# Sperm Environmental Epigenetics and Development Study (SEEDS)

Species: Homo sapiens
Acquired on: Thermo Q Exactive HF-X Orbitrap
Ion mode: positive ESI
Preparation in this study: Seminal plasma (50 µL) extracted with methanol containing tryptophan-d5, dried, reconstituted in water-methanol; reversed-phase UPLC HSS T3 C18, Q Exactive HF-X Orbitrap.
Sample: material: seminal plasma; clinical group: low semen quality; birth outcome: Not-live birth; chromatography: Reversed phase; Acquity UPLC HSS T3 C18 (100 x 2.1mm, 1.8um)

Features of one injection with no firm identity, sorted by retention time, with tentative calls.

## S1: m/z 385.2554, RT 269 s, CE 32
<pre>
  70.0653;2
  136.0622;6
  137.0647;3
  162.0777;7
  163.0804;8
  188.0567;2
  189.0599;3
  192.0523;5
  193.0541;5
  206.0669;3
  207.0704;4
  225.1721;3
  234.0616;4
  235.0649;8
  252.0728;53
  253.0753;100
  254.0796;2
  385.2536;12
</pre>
Best ion formula, uncertain: C17H33N6O4+. Some main peaks are unassigned, so the spectrum may be mixed. The spectrum may be mixed.

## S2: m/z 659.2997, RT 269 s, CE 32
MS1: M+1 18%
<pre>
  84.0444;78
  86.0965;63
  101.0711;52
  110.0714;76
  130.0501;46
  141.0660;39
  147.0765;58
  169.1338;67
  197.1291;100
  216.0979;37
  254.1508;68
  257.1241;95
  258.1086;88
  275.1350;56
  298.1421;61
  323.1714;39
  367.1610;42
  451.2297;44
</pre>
Fragments with one fitting formula: 169.1338 C9H17N2O+, 147.0765 C5H11N2O3+, 141.0660 C6H9N2O2+, 130.0501 C5H8NO3+, 110.0714 C5H8N3+, 101.0711 C4H9N2O+, 86.0965 C5H12N+, 84.0444 C4H6NO+. Commonly read as 110.0714 (histidine immonium), 86.0965 (leucine or isoleucine immonium), 84.0444 (glutamate or glutamine fragment), though other structures fit.

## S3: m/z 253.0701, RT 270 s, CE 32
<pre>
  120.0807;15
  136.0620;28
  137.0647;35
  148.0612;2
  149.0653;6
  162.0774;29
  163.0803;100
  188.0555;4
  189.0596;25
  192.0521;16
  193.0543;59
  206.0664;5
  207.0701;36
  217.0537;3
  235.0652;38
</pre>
Fragments with one fitting formula: 162.0774 C7H8N5+, 136.0620 C5H6N5+. Commonly read as 136.0620 (protonated adenine), though other structures fit. The spectrum may be mixed.

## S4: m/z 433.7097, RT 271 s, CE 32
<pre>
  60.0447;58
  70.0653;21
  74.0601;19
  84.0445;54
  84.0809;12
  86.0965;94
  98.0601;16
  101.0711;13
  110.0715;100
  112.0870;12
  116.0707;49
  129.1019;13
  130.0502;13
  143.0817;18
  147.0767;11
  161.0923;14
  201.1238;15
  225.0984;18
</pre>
Fragments with one fitting formula: 143.0817 C6H11N2O2+, 116.0707 C5H10NO2+, 110.0715 C5H8N3+, 86.0965 C5H12N+, 84.0445 C4H6NO+, 74.0601 C3H8NO+, 70.0653 C4H8N+, 60.0447 C2H6NO+. Commonly read as 110.0715 (histidine immonium), 86.0965 (leucine or isoleucine immonium), 84.0445 (glutamate or glutamine fragment), though other structures fit. The spectrum may be mixed.

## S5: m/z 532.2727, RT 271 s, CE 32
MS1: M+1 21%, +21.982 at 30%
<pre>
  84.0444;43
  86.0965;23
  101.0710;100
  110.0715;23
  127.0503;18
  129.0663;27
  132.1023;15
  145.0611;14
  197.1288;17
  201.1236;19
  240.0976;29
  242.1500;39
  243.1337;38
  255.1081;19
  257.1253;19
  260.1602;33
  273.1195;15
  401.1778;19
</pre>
Fragments: 260.1602 C11H22N3O4+, 243.1337 C11H19N2O4+, 242.1500 C11H20N3O3+, 240.0976 C10H14N3O4+, 101.0710 C4H9N2O+, 84.0444 C4H6NO+. Ion C21H38N7O9+, likely [M+H]+ of C21H37N7O9; structure open.

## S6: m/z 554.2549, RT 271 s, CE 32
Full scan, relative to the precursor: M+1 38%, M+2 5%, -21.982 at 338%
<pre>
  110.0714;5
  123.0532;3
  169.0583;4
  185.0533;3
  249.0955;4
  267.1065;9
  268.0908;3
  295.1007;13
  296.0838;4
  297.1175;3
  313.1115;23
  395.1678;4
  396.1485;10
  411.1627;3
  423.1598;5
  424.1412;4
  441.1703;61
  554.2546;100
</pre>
Ion C21H37N7NaO9+, likely [M+Na]+ of C21H37N7O9; structure open. Another ion of the same compound would help confirm this.

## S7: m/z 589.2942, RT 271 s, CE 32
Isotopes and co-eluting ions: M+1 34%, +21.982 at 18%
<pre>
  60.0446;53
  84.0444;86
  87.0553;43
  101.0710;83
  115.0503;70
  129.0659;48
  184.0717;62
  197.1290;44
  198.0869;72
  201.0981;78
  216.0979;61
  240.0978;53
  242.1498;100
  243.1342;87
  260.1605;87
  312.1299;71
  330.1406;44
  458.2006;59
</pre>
Candidate ion formulas, none certain: C23H41N8O10+, score 0.32. Fragments with one fitting formula: 129.0659 C5H9N2O2+, 115.0503 C4H7N2O2+, 101.0710 C4H9N2O+, 87.0553 C3H7N2O+, 84.0444 C4H6NO+, 60.0446 C2H6NO+. Commonly read as 84.0444 (glutamate or glutamine fragment), though other structures fit.

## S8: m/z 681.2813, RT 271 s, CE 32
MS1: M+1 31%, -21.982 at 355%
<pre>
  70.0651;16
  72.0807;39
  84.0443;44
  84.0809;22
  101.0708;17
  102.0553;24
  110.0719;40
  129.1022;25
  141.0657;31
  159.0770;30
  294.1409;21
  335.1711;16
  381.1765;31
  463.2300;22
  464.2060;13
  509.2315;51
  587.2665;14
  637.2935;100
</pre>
Precursor loses CO2 to 637.2935. Fragments with one fitting formula: 159.0770 C6H11N2O3+, 141.0657 C6H9N2O2+, 129.1022 C6H13N2O+, 102.0553 C4H8NO2+, 101.0708 C4H9N2O+, 84.0809 C5H10N+, 84.0443 C4H6NO+, 72.0807 C4H10N+. Commonly read as 84.0809 (lysine or pipecolate immonium), 84.0443 (glutamate or glutamine fragment), though other structures fit.

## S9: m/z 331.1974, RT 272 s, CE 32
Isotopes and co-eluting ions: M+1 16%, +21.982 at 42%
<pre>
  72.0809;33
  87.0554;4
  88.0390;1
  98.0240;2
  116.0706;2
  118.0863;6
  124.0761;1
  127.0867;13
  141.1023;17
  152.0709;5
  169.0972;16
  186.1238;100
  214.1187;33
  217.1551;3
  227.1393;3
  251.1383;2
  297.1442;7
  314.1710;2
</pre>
Tentatively Asn-Val-Val, CC(C)C(NC(=O)C(NC(=O)C(N)CC(N)=O)C(C)C)C(=O)O or a related isomer (C14H26N4O5, [M+H]+). Class: Polypeptides.
Ranked candidates for C14H26N4O5 [M+H]+: Asn-Val-Val, CC(C)C(NC(=O)C(NC(=O)C(N)CC(N)=O)C(C)C)C(=O)O, p=53%; something else, p=47%

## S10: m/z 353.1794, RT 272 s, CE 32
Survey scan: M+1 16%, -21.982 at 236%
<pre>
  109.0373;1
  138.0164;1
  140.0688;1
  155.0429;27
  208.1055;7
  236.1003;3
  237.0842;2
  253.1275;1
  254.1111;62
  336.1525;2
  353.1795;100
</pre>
Tentatively Asn-Val-Val, CC(C)C(NC(=O)C(NC(=O)C(N)CC(N)=O)C(C)C)C(=O)O or a related isomer (C14H26N4O5, [M+Na]+). Class: Polypeptides.
Ranked candidates for C14H26N4O5 [M+Na]+: Asn-Val-Val, CC(C)C(NC(=O)C(NC(=O)C(N)CC(N)=O)C(C)C)C(=O)O, p=68%; something else, p=32%

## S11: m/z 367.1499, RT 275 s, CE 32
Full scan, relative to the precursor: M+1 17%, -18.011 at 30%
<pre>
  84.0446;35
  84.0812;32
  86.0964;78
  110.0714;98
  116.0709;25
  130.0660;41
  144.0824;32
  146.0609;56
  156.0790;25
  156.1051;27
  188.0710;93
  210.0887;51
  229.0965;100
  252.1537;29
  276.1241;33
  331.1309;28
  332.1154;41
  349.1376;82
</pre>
Fragments: 229.0965 C13H13N2O2+, 188.0710 C11H10NO2+, 146.0609 C9H8NO+, 130.0660 C9H8N+, 86.0964 C5H12N+, 84.0446 C4H6NO+. Best ion formula, uncertain: C17H23N2O7+.

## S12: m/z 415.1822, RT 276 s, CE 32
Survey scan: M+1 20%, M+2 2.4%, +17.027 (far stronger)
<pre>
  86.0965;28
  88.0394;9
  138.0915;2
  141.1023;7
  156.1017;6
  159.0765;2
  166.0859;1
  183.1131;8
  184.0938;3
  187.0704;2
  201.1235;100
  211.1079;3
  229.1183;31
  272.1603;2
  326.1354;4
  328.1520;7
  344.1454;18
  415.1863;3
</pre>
Best ion formula, uncertain: C17H27N4O8+.
Ranked candidates: CC(C)CC1NC(=O)C(CC(=O)O)NC(=O)C(C)NC(=O)C(CC(=O)O)NC1=O as [M+H]+ (in silico), p=5%; CC(C)CC(NC(=O)C(N)CC(=O)O)C(=O)NC(CC(=O)O)C(=O)NC(C)C(=O)O as [M+H-H2O]+ (in silico), p=3%; CC(C)CC1NC(=O)C(CC(=O)O)NC(=O)C(CC(=O)O)NC(=O)C(C)NC1=O as [M+H]+ (in silico), p=3%; something else, p=89%

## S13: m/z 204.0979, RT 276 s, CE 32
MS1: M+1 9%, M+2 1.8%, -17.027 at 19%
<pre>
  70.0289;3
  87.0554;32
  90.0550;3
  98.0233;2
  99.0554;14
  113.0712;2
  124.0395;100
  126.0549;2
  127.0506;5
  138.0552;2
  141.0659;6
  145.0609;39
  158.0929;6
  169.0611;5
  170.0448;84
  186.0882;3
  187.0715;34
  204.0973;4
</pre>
Assigned ions: 187.0715 C7H11N2O4+, 145.0609 C5H9N2O3+, 124.0395 C6H6NO2+. Tentatively Asn-Ala, CC(NC(=O)C(N)CC(N)=O)C(=O)O or a related isomer (C7H13N3O4, [M+H]+). Class: Carboxylic acids and derivatives.
Ranked candidates for C7H13N3O4 [M+H]+: Asn-Ala, CC(NC(=O)C(N)CC(N)=O)C(=O)O, p=44%; something else, p=56%

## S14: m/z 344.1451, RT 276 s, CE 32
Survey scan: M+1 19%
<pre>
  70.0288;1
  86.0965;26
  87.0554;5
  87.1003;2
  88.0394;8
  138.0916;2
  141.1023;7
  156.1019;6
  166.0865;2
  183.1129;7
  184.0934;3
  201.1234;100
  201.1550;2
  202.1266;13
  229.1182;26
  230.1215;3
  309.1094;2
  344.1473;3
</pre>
Ion C14H22N3O7+, likely [M+H-H2O]+ of C14H23N3O8; structure open.
Ranked candidates for C14H23N3O8 [M+H-H2O]+: Asp-Leu-Asp, CC(C)CC(NC(=O)C(N)CC(=O)O)C(=O)NC(CC(=O)O)C(=O)O, p=19%; something else, p=81%

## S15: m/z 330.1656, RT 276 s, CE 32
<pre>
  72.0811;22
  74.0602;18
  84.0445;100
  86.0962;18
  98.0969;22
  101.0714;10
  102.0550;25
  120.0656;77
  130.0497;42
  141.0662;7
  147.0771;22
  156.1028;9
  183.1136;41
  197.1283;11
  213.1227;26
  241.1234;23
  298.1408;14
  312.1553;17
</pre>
Best ion formula, uncertain: C14H24N3O6+. The spectrum may be mixed.

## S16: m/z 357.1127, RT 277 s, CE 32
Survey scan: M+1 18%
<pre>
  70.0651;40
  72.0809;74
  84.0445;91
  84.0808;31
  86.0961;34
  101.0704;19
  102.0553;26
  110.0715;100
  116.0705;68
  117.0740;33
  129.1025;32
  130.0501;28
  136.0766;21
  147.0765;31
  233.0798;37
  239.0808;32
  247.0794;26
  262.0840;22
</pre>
Fragments with one fitting formula: 129.1025 C6H13N2O+, 116.0705 C5H10NO2+, 110.0715 C5H8N3+, 86.0961 C5H12N+, 84.0808 C5H10N+, 84.0445 C4H6NO+, 72.0809 C4H10N+, 70.0651 C4H8N+. Commonly read as 110.0715 (histidine immonium), 86.0961 (leucine or isoleucine immonium), 84.0808 (lysine or pipecolate immonium), though other structures fit.

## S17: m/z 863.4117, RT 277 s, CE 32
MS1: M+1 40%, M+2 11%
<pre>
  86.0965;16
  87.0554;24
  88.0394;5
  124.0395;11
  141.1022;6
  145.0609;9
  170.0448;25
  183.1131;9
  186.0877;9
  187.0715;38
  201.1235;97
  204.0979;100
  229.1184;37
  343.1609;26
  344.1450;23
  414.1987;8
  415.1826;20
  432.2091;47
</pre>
Fragments: 204.0979 C7H14N3O4+, 201.1235 C9H17N2O3+, 187.0715 C7H11N2O4+. Best ion formula, uncertain: C34H59N10O16+.
Ranked candidates for C17H29N5O8 [2M+H]+: CC(C)CC(NC(=O)C(N)CC(=O)O)C(=O)NC(CC(N)=O)C(=O)NC(C)C(=O)O (in silico), p=11%; CCC(C)C(NC(=O)C(N)CC(=O)O)C(=O)NC(CC(N)=O)C(=O)NC(C)C(=O)O (in silico), p=3%; something else, p=86%

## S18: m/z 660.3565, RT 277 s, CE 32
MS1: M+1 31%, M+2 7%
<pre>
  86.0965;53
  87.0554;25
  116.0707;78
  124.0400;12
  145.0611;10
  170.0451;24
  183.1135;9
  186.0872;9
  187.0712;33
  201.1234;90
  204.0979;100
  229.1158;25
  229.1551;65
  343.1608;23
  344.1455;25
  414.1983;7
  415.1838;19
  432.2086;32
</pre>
Fragments with one fitting formula: 170.0451 C7H8NO4+, 145.0611 C5H9N2O3+, 116.0707 C5H10NO2+, 87.0554 C3H7N2O+, 86.0965 C5H12N+. Commonly read as 86.0965 (leucine or isoleucine immonium), though other structures fit.

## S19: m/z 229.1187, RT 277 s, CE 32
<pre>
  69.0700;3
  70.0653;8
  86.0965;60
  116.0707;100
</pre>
Best ion formula, uncertain: C10H17N2O4+. Class: Carboxylic acids and derivatives. The spectrum may be mixed.

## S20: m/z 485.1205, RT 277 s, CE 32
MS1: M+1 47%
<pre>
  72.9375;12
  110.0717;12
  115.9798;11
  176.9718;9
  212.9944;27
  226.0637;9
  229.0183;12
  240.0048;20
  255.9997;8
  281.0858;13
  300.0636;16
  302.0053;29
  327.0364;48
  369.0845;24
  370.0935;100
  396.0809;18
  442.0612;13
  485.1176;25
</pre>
Reads as iron adduct ion (FeC13H34N2O11Cl+).

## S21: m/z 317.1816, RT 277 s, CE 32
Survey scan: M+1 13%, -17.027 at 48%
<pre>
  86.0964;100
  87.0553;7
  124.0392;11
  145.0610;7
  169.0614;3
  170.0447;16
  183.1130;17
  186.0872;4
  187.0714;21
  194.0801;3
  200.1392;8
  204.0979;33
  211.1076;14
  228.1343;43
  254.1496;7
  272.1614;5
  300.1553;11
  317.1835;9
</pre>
Tentatively Leu-Asn-Ala, CC(C)CC(N)C(=O)NC(CC(N)=O)C(=O)NC(C)C(=O)O or a related isomer (C13H24N4O5, [M+H]+). Class: Polypeptides.
Ranked candidates for C13H24N4O5 [M+H]+: Leu-Asn-Ala, CC(C)CC(N)C(=O)NC(CC(N)=O)C(=O)NC(C)C(=O)O, p=16%; Ile-Asn-Ala, CCC(C)C(N)C(=O)NC(CC(N)=O)C(=O)NC(C)C(=O)O, p=13%; something else, p=71%

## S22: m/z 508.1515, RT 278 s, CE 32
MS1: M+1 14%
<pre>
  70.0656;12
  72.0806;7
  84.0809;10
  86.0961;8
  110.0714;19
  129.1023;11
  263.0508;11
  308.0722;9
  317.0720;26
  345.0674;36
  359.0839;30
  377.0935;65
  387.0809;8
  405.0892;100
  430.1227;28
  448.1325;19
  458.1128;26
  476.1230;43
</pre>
Fragments with one fitting formula: 129.1023 C6H13N2O+, 110.0714 C5H8N3+, 86.0961 C5H12N+, 84.0809 C5H10N+, 72.0806 C4H10N+, 70.0656 C4H8N+. Commonly read as 110.0714 (histidine immonium), though other structures fit.

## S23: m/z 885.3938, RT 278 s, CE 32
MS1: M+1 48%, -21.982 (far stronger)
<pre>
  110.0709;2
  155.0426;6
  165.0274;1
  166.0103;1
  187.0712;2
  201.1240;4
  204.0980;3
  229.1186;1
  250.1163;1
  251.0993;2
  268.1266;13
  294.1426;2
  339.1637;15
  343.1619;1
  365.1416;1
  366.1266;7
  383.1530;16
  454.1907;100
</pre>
Ion C34H58N10NaO16+, likely [2M+Na]+ of C17H29N5O8; structure open. Class: Polypeptides. Another ion of the same compound would help confirm this.

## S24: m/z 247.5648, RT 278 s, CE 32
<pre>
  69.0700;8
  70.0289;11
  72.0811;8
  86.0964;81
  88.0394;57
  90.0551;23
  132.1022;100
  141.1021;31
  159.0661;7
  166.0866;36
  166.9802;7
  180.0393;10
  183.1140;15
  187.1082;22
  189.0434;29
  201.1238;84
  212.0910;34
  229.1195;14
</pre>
Unassigned.

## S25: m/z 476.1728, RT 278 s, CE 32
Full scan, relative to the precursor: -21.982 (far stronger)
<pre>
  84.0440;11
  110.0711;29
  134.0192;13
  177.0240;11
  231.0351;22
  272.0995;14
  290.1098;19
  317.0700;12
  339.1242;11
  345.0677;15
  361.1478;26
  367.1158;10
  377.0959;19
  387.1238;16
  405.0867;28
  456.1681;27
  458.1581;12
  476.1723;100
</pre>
Precursor loses HF to 456.1681. Fragments with one fitting formula: 110.0711 C5H8N3+, 84.0440 C4H6NO+. Commonly read as 110.0711 (histidine immonium), 84.0440 (glutamate or glutamine fragment), though other structures fit.
